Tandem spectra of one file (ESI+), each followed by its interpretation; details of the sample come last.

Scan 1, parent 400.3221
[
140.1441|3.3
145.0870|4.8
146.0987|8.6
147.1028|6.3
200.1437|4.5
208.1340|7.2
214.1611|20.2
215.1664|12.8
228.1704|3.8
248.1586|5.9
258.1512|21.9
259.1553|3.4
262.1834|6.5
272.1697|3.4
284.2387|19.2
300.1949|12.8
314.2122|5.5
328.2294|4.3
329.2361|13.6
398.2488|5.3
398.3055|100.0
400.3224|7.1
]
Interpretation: Formula candidates: C26H42NO2+, score 0.75. Top candidate: [M+H]+ of C26H41NO2. Under C26H42NO2+: fragment formulas: 314.2122 C20H28NO2+, 300.1949 C19H26NO2+, 208.1340 C12H18NO2+, 200.1437 C14H18N+. RT = 6.6 min

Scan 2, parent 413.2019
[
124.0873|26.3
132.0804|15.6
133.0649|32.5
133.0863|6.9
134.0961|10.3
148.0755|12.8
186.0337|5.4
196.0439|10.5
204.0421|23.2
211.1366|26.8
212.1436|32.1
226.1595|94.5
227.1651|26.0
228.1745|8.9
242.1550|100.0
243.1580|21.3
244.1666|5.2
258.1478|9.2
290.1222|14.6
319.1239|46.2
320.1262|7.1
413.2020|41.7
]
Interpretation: By mass alone: 134.0961 C9H12N+, 132.0804 C9H10N+. RT = 6.7 min

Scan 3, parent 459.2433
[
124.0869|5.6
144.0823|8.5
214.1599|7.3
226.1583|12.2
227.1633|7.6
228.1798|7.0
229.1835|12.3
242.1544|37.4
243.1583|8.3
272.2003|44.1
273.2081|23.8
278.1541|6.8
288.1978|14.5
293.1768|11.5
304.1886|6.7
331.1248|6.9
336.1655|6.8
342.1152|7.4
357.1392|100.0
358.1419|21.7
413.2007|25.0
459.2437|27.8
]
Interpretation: Formula candidates: C24H35N4O3S+, score 0.09. Losses from the precursor: C2H6O to 413.2007. By mass alone: 124.0869 C6H10N3+. RT = 6.8 min

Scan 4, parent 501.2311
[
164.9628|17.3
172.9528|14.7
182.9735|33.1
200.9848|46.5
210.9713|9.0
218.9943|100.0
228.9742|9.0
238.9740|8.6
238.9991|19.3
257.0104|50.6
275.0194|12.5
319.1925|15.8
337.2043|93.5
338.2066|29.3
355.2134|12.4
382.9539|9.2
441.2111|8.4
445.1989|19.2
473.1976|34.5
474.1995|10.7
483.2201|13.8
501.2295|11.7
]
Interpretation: Losses from the precursor: H2O to 483.2201, C2H4 to 473.1976. RT = 7.5 min

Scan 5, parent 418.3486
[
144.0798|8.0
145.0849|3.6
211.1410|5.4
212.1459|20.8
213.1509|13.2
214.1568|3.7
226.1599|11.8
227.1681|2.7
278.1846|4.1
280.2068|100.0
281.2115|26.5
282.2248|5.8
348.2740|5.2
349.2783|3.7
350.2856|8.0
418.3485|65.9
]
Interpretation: Formula candidates: C30H44N+, score 0.72. Top candidate: [M+H]+ of C30H43N. Under C30H44N+: fragment formulas: 350.2856 C25H36N+, 280.2068 C20H26N+, 226.1599 C16H20N+, 144.0798 C10H10N+. RT = 7.7 min

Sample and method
Source given for the study: food metagenome
Mass spectrometer: maXis
Study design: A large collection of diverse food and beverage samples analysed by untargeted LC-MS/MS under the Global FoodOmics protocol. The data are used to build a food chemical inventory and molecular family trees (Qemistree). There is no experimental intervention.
Method: dilution 1x
Material: lemon grass
Dataset: GFOP - subsets - Qemistree
